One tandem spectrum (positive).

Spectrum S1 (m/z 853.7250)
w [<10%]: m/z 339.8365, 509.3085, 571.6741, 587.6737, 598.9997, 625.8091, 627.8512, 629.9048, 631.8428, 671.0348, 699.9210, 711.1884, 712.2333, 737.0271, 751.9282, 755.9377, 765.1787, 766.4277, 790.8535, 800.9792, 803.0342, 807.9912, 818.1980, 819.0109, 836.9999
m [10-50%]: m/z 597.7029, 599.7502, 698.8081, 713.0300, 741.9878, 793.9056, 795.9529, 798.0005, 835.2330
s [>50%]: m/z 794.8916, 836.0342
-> Best ion formula, uncertain: C50H97N2O8+. Another ion of the same compound would help confirm this. Much of the strong signal is not assigned to this ion. Observed at 3916 s.

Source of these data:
Source: Homo sapiens
Acquired on: LTQ Orbitrap Velos
Method: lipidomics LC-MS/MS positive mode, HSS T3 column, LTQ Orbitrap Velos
Treatment: mock infection
Material: primary human airway epithelial cells
Time: 24 h
Title: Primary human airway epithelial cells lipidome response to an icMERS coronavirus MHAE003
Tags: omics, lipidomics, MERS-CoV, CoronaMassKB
